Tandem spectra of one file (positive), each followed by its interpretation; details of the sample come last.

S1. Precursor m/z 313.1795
strong (>30%): 159.081 [C11H11O+] 313.179 [C20H25O3+ (precursor)]
medium (5-30%): 81.070 [C6H9+] 93.070 [C7H9+] 95.086 [C7H11+] 105.070 [C8H9+] 107.086 [C8H11+] 109.065 [C7H9O+] 119.086 [C9H11+] 121.029 [C7H5O2+] 121.102 [C9H13+] 123.081 [C8H11O+] 161.096 [C11H13O+] 185.096 [C13H13O+] 194.118 236.129 239.108 295.168
Call: Best ion formula, uncertain: C20H25O3+. Estimated probability 0.65. Observed at 484 s.

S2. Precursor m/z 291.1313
strong (>30%): 259.105 [C12H16N2NaO3+ loss of CH4O]
medium (5-30%): 95.049 [C6H7O+] 95.086 [C7H11+] 109.101 [C8H13+] 119.086 [C9H11+] 135.081 [C9H11O+] 137.096 [C9H13O+] 151.076 [C9H11O2+] 217.122 231.139 255.175 273.149 273.185
weak (<5%): 133.101 [C10H13+] 145.101 [C11H13+] 157.101 [C12H13+] 199.112 213.164
Call: Best ion formula, uncertain: C13H20N2NaO4+. The call may need more than this one scan. Estimated probability 0.63. Observed at 478 s.

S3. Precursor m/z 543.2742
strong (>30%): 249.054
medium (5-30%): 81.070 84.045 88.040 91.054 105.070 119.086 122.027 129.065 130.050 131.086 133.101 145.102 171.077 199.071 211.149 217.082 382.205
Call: Formula candidates: C26H43N2O8S+ (score 0.71, explains 93%). If C26H43N2O8S+: assigned ions: 382.205 C20H32NO4S+, 217.082 C8H13N2O5+, 211.149 C16H19+, 199.071 C8H11N2O4+, 171.077 C7H11N2O3+, 145.102 C11H13+, 133.101 C10H13+, 131.086 C10H11+, 130.050 C5H8NO3+, 129.065 C5H9N2O2+, 122.027 C3H8NO2S+, 119.086 C9H11+, 105.070 C8H9+, 91.054 C7H7+, 88.040 C3H6NO2+, 84.045 C4H6NO+, 81.070 C6H9+. Observed at 483 s.

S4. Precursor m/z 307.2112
strong (>30%): 157.123 [C9H17O2+] 247.133
medium (5-30%): 107.086 [C8H11+] 109.065 [C7H9O+] 109.101 [C8H13+] 113.023 [C5H5O3+] 119.086 [C9H11+] 121.101 [C9H13+] 133.101 [C10H13+] 137.060 [C8H9O2+] 145.101 [C11H13+] 151.076 [C9H11O2+] 159.118 [C12H15+] 187.112 201.128 205.124 229.123 289.179
Call: Best ion formula, uncertain: C15H31O6+. This scan alone may not settle the call. Estimated probability 0.77. Observed at 493 s.

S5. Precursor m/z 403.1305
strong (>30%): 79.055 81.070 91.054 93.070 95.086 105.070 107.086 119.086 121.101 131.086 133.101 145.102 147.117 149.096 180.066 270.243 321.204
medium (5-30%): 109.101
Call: Fragments with one fitting formula: 149.096 C10H13O+, 147.117 C11H15+, 145.102 C11H13+, 133.101 C10H13+, 131.086 C10H11+, 121.101 C9H13+, 119.086 C9H11+, 109.101 C8H13+, 107.086 C8H11+, 105.070 C8H9+, 95.086 C7H11+, 93.070 C7H9+, 91.054 C7H7+, 81.070 C6H9+, 79.055 C6H7+. Possible markers: 91.054 (benzyl or tropylium). Observed at 489 s.

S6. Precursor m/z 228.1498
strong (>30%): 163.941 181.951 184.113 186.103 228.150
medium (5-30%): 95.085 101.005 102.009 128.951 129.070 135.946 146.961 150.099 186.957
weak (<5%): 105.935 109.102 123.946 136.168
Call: Best ion formula, uncertain: C14H18N3+. This scan alone may not settle the call. Observed at 472 s.

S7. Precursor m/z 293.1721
strong (>30%): 205.157 [C12H22NaO+ loss of C3H4O3] 293.172 [C15H26NaO4+ (precursor)]
medium (5-30%): 231.172 [C14H24NaO+ loss of CH2O3] 233.154 [C15H21O2+ loss of H5NaO2] 247.167 [C14H24NaO2+ loss of CH2O2] 275.162 [C15H24NaO3+ loss of H2O]
weak (<5%): 95.086 [C7H11+] 99.044 [C5H7O2+] 107.085 [C8H11+] 109.065 [C7H9O+] 109.101 [C8H13+] 111.005 [C3H4NaO3+] 121.102 [C9H13+] 123.081 [C8H11O+] 147.117 [C11H15+] 215.143 [C15H19O+ loss of H7NaO3] 219.138 [C14H19O2+ loss of CH7NaO2] 275.199
Call: C15H26NaO4+; most likely C15H26O4 as [M+Na]+. No structure assigned. Estimated probability 0.79. Observed at 469 s.

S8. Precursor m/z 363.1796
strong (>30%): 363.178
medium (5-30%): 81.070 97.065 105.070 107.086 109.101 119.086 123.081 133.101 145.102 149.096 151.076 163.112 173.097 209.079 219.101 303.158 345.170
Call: Mass differences fit H2O to 345.170. Fragments with one fitting formula: 163.112 C11H15O+, 151.076 C9H11O2+, 149.096 C10H13O+, 145.102 C11H13+, 133.101 C10H13+, 123.081 C8H11O+, 119.086 C9H11+, 109.101 C8H13+, 107.086 C8H11+, 105.070 C8H9+, 97.065 C6H9O+, 81.070 C6H9+. Observed at 490 s.

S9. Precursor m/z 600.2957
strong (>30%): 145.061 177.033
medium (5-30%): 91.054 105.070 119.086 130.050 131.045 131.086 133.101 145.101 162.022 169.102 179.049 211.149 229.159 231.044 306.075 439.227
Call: Formula candidates: C28H46N3O9S+ (score 0.60, explains 100%). If C28H46N3O9S+: main product ions: 439.227 C22H35N2O5S+, 306.075 C10H16N3O6S+, 229.159 C16H21O+, 211.149 C16H19+, 169.102 C13H13+, 162.022 C5H8NO3S+, 145.101 C11H13+, 145.061 C5H9N2O3+, 133.101 C10H13+, 131.086 C10H11+, 131.045 C4H7N2O3+, 130.050 C5H8NO3+, 119.086 C9H11+, 105.070 C8H9+, 91.054 C7H7+. Observed at 471 s.

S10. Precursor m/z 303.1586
strong (>30%): 177.055 [C10H9O3+] 261.149 [C16H21O3+ loss of C2H2O] 303.159 [C18H23O4+ (precursor)]
medium (5-30%): 111.081 [C7H11O+] 135.044 [C8H7O2+] 149.060 [C9H9O2+] 151.076 [C9H11O2+] 191.107 [C12H15O2+] 219.102 [C13H15O3+ loss of C5H8O]
weak (<5%): 93.070 95.049 107.086 [C8H11+] 161.097 177.090 193.122 [C12H17O2+] 203.107 [C13H15O2+] 219.138 [C14H19O2+ loss of C4H4O2] 243.138 [C16H19O2+ loss of C2H4O2]
Call: Best ion formula, uncertain: C18H23O4+. This scan alone may not settle the call. Estimated probability 0.66. Observed at 493 s.

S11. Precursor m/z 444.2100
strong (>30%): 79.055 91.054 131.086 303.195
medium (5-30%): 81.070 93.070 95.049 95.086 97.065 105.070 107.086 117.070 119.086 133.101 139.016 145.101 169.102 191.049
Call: Fragments with one fitting formula: 169.102 C13H13+, 145.101 C11H13+, 133.101 C10H13+, 131.086 C10H11+, 119.086 C9H11+, 117.070 C9H9+, 107.086 C8H11+, 105.070 C8H9+, 97.065 C6H9O+, 95.086 C7H11+, 95.049 C6H7O+, 93.070 C7H9+, 91.054 C7H7+, 81.070 C6H9+, 79.055 C6H7+. Possible markers: 91.054 (benzyl or tropylium). Observed at 482 s.

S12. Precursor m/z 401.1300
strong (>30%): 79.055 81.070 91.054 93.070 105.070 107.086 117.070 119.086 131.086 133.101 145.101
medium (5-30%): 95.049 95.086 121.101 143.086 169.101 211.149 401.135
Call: Fragments with one fitting formula: 169.101 C13H13+, 145.101 C11H13+, 143.086 C11H11+, 133.101 C10H13+, 131.086 C10H11+, 121.101 C9H13+, 119.086 C9H11+, 117.070 C9H9+, 107.086 C8H11+, 105.070 C8H9+, 95.086 C7H11+, 95.049 C6H7O+, 93.070 C7H9+, 91.054 C7H7+, 81.070 C6H9+, 79.055 C6H7+. Possible markers: 91.054 (benzyl or tropylium). Formula candidates: C26H22ClO2+ (score 0.48, explains 100%); C14H25O13+ (score 0.30, explains 96%). Observed at 491 s.

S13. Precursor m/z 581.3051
strong (>30%): 581.306 [C27H46N2NaO10+ (precursor)]
medium (5-30%): 255.157 [C12H24NaO4+] 313.199 [C15H30NaO5+]
weak (<5%): 131.086 [C10H11+] 145.074 [C7H10N2Na+] 145.101 [C11H13+] 197.115 [C9H18NaO3+] 233.054 [C9H10N2NaO4+] 291.096 [C12H16N2NaO5+] 305.146 331.209 [C15H32NaO6+] 349.138 [C15H22N2NaO6+] 363.190 [C17H28N2NaO5+] 401.132 [C17H23NO10+•] 407.178 [C18H28N2NaO7+] 421.232 [C20H34N2NaO6+] 447.211 [C21H32N2NaO7+] 479.273 [C23H40N2NaO7+]
Call: Best ion formula, uncertain: C27H46N2NaO10+. Estimated probability 0.54. Observed at 477 s.

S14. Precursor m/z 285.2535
strong (>30%): 170.154 [C10H20NO+] 198.149 [C11H20NO2+ loss of C5H13N]
medium (5-30%): 85.065 [C5H9O+] 88.112 [C5H14N+] 123.117 [C9H15+] 197.165 [C11H21N2O+ loss of C5H12O] 244.103 285.255 [C16H33N2O2+ (precursor)]
weak (<5%): 81.070 95.086 97.065 107.086 109.101 121.101 125.097 179.071 249.148 267.244
Call: [M+H]+ of C16H32N2O2; best candidate, uncertain: N,N'-dipentylhexanediamide, CCCCCNC(=O)CCCCC(=O)NCCCCC. Class: Fatty Acyls. Estimated probability 0.56. Observed at 487 s.
Ranked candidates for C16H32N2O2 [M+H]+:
N,N'-dipentylhexanediamide, CCCCCNC(=O)CCCCC(=O)NCCCCC: 0.56
N,N'-bis(3-methylbutyl)hexanediamide, CC(C)CCNC(=O)CCCCC(=O)NCCC(C)C: 0.06
none of these: 0.38

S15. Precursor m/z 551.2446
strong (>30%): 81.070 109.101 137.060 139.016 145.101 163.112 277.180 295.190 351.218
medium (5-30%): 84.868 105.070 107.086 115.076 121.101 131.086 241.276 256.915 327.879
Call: Fragments with one fitting formula: 163.112 C11H15O+, 145.101 C11H13+, 137.060 C8H9O2+, 121.101 C9H13+, 115.076 C6H11O2+, 109.101 C8H13+, 107.086 C8H11+, 105.070 C8H9+, 81.070 C6H9+. Observed at 482 s.

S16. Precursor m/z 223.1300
strong (>30%): 107.086 [C8H11+] 125.096 [C8H13O+ loss of C5H6O2] 149.024 163.112 [C11H15O+ loss of C2H4O2] 223.133 [C13H19O3+ (precursor)]
medium (5-30%): 93.070 [C7H9+] 95.086 [C7H11+] 105.070 [C8H9+] 121.101 [C9H13+] 135.117 [C10H15+ loss of C3H4O3] 145.101 [C11H13+ loss of C2H6O3] 149.097 [C10H13O+ loss of C3H6O2] 163.087 167.071 [C9H11O3+ loss of C4H8] 181.123 [C11H17O2+ loss of C2H2O] 191.107 [C12H15O2+ loss of CH4O] 205.122 [C13H17O2+ loss of H2O] 205.159
Call: Ion formula C13H19O3+; adduct and structure open. Estimated probability 0.92. Observed at 480 s.

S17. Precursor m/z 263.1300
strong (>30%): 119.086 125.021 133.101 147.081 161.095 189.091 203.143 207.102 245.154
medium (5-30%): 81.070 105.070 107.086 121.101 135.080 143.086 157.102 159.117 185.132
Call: Fragments with one fitting formula: 159.117 C12H15+, 157.102 C12H13+, 143.086 C11H11+, 133.101 C10H13+, 121.101 C9H13+, 119.086 C9H11+, 107.086 C8H11+, 105.070 C8H9+, 81.070 C6H9+. Observed at 492 s.

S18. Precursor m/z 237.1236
strong (>30%): 205.098 [C11H13N2O2+ loss of CH4O] 209.129 [C11H17N2O2+ loss of CO]
medium (5-30%): 109.065 [C7H9O+] 137.096 [C9H13O+] 159.092 [C10H11N2+ loss of C2H6O3] 161.071 [C9H9N2O+ loss of C3H8O2] 169.076 [C11H9N2+ loss of CH8O3] 177.103 [C10H13N2O+ loss of C2H4O2] 188.095 [C11H12N2O+•] 237.124 [C12H17N2O3+ (precursor)]
weak (<5%): 121.101 145.076 160.100 163.087 176.095 179.082 191.143 219.138
Call: C12H17N2O3+; most likely C12H16N2O3 as [M+H]+. No structure assigned. Estimated probability 0.87. Observed at 478 s.
Ranked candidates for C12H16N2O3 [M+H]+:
COCCN(C)c1ccc2c(c1)NC(=O)C2O: 0.07
8-methoxy-4-(2-methoxyethyl)-1,3-dihydroquinoxalin-2-one, COCCN1CC(=O)Nc2c(OC)cccc21: 0.03
none of these: 0.90

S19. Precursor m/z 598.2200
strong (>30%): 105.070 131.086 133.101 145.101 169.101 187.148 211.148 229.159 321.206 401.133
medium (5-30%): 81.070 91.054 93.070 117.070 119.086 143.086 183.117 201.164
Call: Fragments with one fitting formula: 169.101 C13H13+, 145.101 C11H13+, 143.086 C11H11+, 133.101 C10H13+, 131.086 C10H11+, 119.086 C9H11+, 117.070 C9H9+, 105.070 C8H9+, 93.070 C7H9+, 91.054 C7H7+, 81.070 C6H9+. Possible markers: 91.054 (benzyl or tropylium). Formula candidates: C31H37NO9P+ (score 0.19, explains 100%). Observed at 491 s.

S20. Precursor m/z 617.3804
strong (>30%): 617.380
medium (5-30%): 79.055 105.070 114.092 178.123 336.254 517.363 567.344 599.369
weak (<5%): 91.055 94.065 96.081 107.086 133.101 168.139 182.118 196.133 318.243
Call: Formula candidates: C34H53N2O8+ (score 0.83, explains 100%). Top candidate: [M+H]+ of C34H52N2O8. If C34H53N2O8+: fragments: 599.369 C34H51N2O7+, 567.344 C33H47N2O6+, 517.363 C30H49N2O5+, 336.254 C20H34NO3+, 318.243 C20H32NO2+, 196.133 C11H18NO2+, 182.118 C10H16NO2+, 178.123 C11H16NO+, 168.139 C10H18NO+, 133.101 C10H13+, 114.092 C6H12NO+, 107.086 C8H11+, 105.070 C8H9+, 96.081 C6H10N+, 94.065 C6H8N+, 91.055 C7H7+, 79.055 C6H7+. Observed at 471 s.

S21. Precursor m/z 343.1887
strong (>30%): 83.086 [C6H11+] 98.984 [H4O4P+] 101.096 [C6H13O+] 125.000 [C2H6O4P+] 143.011 [C2H8O5P+] 243.100 [C8H20O6P+]
medium (5-30%): 89.060 [C4H9O2+] 169.026 [C4H10O5P+] 187.037 [C4H12O6P+] 199.073 [C6H16O5P+] 343.189 [C14H32O7P+ (precursor)]
weak (<5%): 81.070 95.086 116.995 121.102 145.123 225.090 299.162 [C12H28O6P+ loss of C2H4O]
Call: [M+H]+ of C14H31O7P; best candidate, uncertain: bis(2-butoxyethyl) 2-hydroxyethyl phosphate, CCCCOCCOP(=O)(OCCO)OCCOCCCC. Class: Organic phosphoric acids and derivatives. Estimated probability 0.63. Observed at 491 s.
Ranked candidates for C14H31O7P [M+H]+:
bis(2-butoxyethyl) 2-hydroxyethyl phosphate, CCCCOCCOP(=O)(OCCO)OCCOCCCC: 0.63
CCCCOCCOCCOP(=O)(O)OCCOCCCC (in silico): 0.05
none of these: 0.32

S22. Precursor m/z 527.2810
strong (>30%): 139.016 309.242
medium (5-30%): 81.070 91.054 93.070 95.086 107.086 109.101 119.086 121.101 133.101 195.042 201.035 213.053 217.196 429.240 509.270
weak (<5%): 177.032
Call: Fragments with one fitting formula: 133.101 C10H13+, 121.101 C9H13+, 119.086 C9H11+, 109.101 C8H13+, 107.086 C8H11+, 95.086 C7H11+, 93.070 C7H9+, 91.054 C7H7+, 81.070 C6H9+. Observed at 485 s.

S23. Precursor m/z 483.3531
strong (>30%): 117.091 [C6H13O2+]
medium (5-30%): 99.081 [C6H11O+] 115.075 [C6H11O2+] 131.070 [C6H11O3+] 175.133 [C9H19O3+] 233.175 [C12H25O4+] 447.347
weak (<5%): 89.060 101.096 107.086 [C8H11+] 326.102 448.348
Call: [M+H]+ of C24H50O9; best candidate, uncertain: PPG (8), CC(O)COC(C)COC(C)COC(C)COC(C)COC(C)COC(C)COC(C)CO. Class: Organooxygen compounds. Estimated probability 0.61. Observed at 466 s.
Ranked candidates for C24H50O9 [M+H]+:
PPG (8), CC(O)COC(C)COC(C)COC(C)COC(C)COC(C)COC(C)COC(C)CO: 0.61
CC(O)COC(C)COC(C)COC(C)COCC(C)OCC(C)OCC(C)OCC(C)O: 0.06
OCCCOCCCOCCCOCCCOCCCOCCCOCCCOCCCO: 0.06
none of these: 0.27

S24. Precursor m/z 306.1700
strong (>30%): 276.172 306.174 [C17H24NO4+ (precursor)]
medium (5-30%): 83.086 [C6H11+] 109.065 [C7H9O+] 111.081 [C7H11O+] 119.086 [C9H11+] 121.101 [C9H13+] 143.106 [C8H15O2+] 151.076 [C9H11O2+] 180.115 [C11H16O2+•] 191.107 [C12H15O2+] 211.112 [C15H15O+ loss of C2H9NO3] 243.139 [C16H19O2+ loss of CH5NO2] 245.154 [C16H21O2+ loss of CH3NO2] 246.119 248.136 261.149 [C16H21O3+ loss of CH3NO] 265.142
Call: Best ion formula, uncertain: C17H24NO4+. Estimated probability 0.65. Observed at 477 s.

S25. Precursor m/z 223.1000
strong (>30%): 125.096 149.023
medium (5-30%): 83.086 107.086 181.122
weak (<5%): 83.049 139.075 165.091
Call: Best ion formula, uncertain: C9H19O4S+. The call may need more than this one scan. Much of the strong signal is not assigned to this ion. Observed at 476 s.

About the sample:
Species: Pseudo-nitzschia galaxiae
Instrument: Q-Exactive
Material: culture dissolved organic matter
Extract: unfiltered
Data set: Pseudonitzschia Metabolomes
Repository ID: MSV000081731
